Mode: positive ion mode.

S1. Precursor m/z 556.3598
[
mz[184.073]=999 = C5H15NO4P+
mz[104.107]=436 = C5H14NO+
mz[556.365]=135 = C26H55NO9P+ precursor
mz[86.096]=92 = C5H12N+
mz[258.110]=45 = C8H21NO6P+
mz[538.351]=44 = C26H53NO8P+ loss of H2O
mz[124.999]=27
mz[185.077]=26
]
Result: A weak lead: LPC 18:0;O2, C26H54NO9P, [M+H]+. Retention time: 830 s.

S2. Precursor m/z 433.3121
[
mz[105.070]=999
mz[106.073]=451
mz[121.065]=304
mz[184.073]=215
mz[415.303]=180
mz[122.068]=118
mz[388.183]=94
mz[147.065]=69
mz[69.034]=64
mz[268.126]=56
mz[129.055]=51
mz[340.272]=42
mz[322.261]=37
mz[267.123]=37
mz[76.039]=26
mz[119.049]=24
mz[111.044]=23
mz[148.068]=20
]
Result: Mass differences fit H2O to 415.303. Fragments with one fitting formula: 147.065 C6H11O4+, 129.055 C6H9O3+, 121.065 C8H9O+, 105.070 C8H9+, 69.034 C4H5O+. Retention time: 829 s.

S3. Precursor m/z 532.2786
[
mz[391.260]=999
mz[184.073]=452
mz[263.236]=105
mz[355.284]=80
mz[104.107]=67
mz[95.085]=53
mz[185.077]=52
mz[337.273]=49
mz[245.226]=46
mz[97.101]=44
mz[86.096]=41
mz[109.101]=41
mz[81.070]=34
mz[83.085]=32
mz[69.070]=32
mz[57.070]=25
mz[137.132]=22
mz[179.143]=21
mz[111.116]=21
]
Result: Mass differences fit C2H8NO4P to 391.260. Fragments with one fitting formula: 104.107 C5H14NO+, 95.085 C7H11+. Retention time: 834 s.

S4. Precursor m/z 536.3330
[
mz[184.073]=999 = C5H15NO4P+
mz[104.107]=385 = C5H14NO+
mz[536.331]=243 = C26H51NO8P+ precursor
mz[518.321]=70
mz[86.096]=61 = C5H12N+
mz[185.076]=31
]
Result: A weak lead: LPC 18:2;O, C26H50NO8P, [M+H]+. Retention time: 832 s.

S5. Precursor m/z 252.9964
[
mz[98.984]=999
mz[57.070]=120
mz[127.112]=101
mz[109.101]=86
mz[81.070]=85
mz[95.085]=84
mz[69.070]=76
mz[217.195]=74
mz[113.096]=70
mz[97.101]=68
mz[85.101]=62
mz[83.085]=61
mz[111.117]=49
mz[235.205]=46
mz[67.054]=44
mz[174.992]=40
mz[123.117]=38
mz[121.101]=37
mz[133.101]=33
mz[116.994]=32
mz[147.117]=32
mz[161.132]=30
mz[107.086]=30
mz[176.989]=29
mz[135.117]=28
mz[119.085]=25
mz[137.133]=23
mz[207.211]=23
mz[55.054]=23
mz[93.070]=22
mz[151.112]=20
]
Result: Not annotated. Retention time: 837 s.

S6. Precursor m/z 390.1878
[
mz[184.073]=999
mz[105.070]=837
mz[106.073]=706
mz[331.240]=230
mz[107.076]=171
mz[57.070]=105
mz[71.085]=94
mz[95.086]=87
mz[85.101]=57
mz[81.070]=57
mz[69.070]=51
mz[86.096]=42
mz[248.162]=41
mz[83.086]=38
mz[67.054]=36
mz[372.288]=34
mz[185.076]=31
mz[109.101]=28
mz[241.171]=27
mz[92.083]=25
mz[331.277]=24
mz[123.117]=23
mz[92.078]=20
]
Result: Fragments with one fitting formula: 105.070 C8H9+, 95.086 C7H11+, 85.101 C6H13+, 81.070 C6H9+, 71.085 C5H11+, 69.070 C5H9+, 57.070 C4H9+. Retention time: 830 s.

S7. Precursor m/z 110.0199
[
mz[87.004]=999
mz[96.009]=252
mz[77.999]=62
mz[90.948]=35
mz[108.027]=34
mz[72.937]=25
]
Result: Likely magnesium adduct ion: MgC2H4N3O+. Retention time: 834 s.

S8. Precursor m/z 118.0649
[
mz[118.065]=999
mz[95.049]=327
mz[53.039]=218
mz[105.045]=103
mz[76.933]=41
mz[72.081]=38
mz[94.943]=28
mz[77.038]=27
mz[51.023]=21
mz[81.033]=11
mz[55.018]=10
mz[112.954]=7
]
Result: Ion formula C8H8N+; adduct and structure open. Retention time: 828 s.

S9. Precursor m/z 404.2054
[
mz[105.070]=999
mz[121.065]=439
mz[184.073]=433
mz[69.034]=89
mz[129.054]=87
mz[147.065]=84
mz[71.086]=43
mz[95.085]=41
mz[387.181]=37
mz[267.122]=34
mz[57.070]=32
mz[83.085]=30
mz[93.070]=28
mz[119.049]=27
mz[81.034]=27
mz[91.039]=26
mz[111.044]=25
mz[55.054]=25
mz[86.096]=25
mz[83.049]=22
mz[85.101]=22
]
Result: Formula candidates: C22H30NO6+ 0.77. If right, neutral C22H26O6, [M+NH4]+. If C22H30NO6+: peaks explained: 147.065 C6H11O4+, 129.054 C6H9O3+, 121.065 C8H9O+, 105.070 C8H9+, 95.085 C7H11+, 71.086 C5H11+, 69.034 C4H5O+. Retention time: 828 s.

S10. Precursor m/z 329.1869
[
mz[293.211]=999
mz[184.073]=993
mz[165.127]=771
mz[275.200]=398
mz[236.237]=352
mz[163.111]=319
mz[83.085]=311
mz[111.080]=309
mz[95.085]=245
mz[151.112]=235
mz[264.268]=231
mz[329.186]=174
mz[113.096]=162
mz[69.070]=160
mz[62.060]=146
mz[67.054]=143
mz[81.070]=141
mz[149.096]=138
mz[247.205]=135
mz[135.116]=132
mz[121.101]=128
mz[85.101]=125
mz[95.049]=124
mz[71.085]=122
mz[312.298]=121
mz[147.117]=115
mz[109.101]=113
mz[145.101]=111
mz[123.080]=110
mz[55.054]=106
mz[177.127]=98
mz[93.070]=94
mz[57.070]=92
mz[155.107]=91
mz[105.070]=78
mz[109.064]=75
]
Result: Mass differences fit HCl to 293.211. Fragments with one fitting formula: 165.127 C11H17O+, 155.107 C9H15O2+, 151.112 C10H15O+, 149.096 C10H13O+, 147.117 C11H15+, 145.101 C11H13+, 135.116 C10H15+, 123.080 C8H11O+, 121.101 C9H13+, 113.096 C7H13O+, 111.080 C7H11O+, 109.101 C8H13+, 109.064 C7H9O+, 105.070 C8H9+, 95.085 C7H11+, 95.049 C6H7O+, 93.070 C7H9+, 85.101 C6H13+, 83.085 C6H11+, 81.070 C6H9+, 71.085 C5H11+, 69.070 C5H9+, 67.054 C5H7+, 62.060 C2H8NO+, 57.070 C4H9+, 55.054 C4H7+. Retention time: 832 s.

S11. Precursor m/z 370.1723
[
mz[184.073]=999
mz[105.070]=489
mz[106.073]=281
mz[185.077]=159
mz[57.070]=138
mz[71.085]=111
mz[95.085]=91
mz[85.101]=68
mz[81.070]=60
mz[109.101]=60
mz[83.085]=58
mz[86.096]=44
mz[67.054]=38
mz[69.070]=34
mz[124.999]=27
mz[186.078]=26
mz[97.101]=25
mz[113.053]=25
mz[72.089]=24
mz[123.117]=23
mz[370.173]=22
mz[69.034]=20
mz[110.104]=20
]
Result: Fragments with one fitting formula: 109.101 C8H13+, 105.070 C8H9+, 95.085 C7H11+, 85.101 C6H13+, 83.085 C6H11+, 81.070 C6H9+, 71.085 C5H11+, 57.070 C4H9+. Retention time: 829 s.

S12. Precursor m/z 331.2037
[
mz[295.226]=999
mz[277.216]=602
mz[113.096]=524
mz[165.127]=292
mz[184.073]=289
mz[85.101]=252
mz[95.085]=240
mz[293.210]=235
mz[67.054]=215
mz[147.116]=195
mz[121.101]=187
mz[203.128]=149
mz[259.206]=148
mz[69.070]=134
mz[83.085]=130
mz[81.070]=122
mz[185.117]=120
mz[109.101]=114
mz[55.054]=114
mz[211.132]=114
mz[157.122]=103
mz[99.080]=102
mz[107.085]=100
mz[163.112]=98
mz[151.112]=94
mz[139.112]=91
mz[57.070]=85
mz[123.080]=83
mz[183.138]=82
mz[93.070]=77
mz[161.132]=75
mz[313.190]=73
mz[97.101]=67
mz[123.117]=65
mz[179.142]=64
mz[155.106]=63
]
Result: Ion formula probably C24H27O+. May be an in-source fragment. Retention time: 833 s.

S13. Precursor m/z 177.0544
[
mz[149.023]=999 = C8H5O3+ loss of C2H4
mz[98.984]=683
mz[92.078]=75
mz[116.995]=48
mz[121.101]=47
mz[95.085]=43
mz[75.926]=38
]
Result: Ion formula probably C10H9O3+. Retention time: 838 s.
Chance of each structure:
- Monoethyl phthalate, CCOC(=O)c1ccccc1C(=O)O as [M+H-H2O]+ (0.20)
- 1a-methyl-7aH-oxireno[2,3-b]chromen-7-one, CC12Oc3ccccc3C(=O)C1O2 as [M+H]+ (0.08)
- none of these (0.72)

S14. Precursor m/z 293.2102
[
mz[293.211]=999 = C18H29O3+ precursor
mz[275.199]=180
mz[151.111]=106 = C10H15O+
mz[95.049]=87 = C6H7O+
mz[223.133]=85 = C13H19O3+ loss of C5H10
mz[69.070]=59 = C5H9+
mz[81.070]=56 = C6H9+
mz[163.112]=54 = C11H15O+
mz[165.127]=54 = C11H17O+
mz[177.128]=52 = C12H17O+
mz[95.085]=50 = C7H11+
mz[149.096]=46 = C10H13O+
mz[159.116]=44 = C12H15+
mz[83.085]=41 = C6H11+
mz[71.086]=41 = C5H11+
mz[93.070]=37 = C7H9+
mz[137.096]=36 = C9H13O+
mz[133.101]=35 = C10H13+
mz[109.065]=35 = C7H9O+
mz[99.081]=33 = C6H11O+
mz[107.086]=32 = C8H11+
mz[111.080]=31 = C7H11O+
mz[109.101]=31 = C8H13+
mz[237.148]=31 = C14H21O3+ loss of C4H8
mz[119.085]=30 = C9H11+
mz[158.114]=26
mz[153.885]=25
mz[133.887]=23
]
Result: Ion formula C18H29O3+; adduct and structure open. Retention time: 835 s.

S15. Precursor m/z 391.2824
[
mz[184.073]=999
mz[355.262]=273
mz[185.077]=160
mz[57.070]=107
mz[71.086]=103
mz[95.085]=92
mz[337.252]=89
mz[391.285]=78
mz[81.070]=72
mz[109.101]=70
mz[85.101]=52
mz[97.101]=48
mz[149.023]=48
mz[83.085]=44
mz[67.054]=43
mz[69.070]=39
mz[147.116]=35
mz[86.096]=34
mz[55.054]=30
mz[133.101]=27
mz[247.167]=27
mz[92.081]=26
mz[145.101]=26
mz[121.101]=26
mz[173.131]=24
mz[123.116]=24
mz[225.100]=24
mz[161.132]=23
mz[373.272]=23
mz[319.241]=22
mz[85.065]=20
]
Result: Mass differences fit 2 H2O to 355.262. Formula candidates: C24H39O4+ 0.88. If C24H39O4+: fragment formulas: 355.262 C24H35O2+, 337.252 C24H33O+, 149.023 C8H5O3+, 109.101 C8H13+, 97.101 C7H13+, 95.085 C7H11+, 85.101 C6H13+, 83.085 C6H11+, 81.070 C6H9+, 71.086 C5H11+, 67.054 C5H7+, 57.070 C4H9+. Retention time: 835 s.

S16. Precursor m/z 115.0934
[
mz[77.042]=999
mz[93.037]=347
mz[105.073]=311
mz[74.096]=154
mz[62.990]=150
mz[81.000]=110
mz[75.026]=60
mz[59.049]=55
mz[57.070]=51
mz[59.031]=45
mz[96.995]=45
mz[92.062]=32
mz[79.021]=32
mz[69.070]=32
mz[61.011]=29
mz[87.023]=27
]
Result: Unassigned. Retention time: 834 s.

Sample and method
Species: Homo sapiens
Method: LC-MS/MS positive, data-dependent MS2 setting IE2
Material: plasma
Project: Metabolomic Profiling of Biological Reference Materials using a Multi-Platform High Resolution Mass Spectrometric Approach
Keywords: Metabolomics, Biofluid
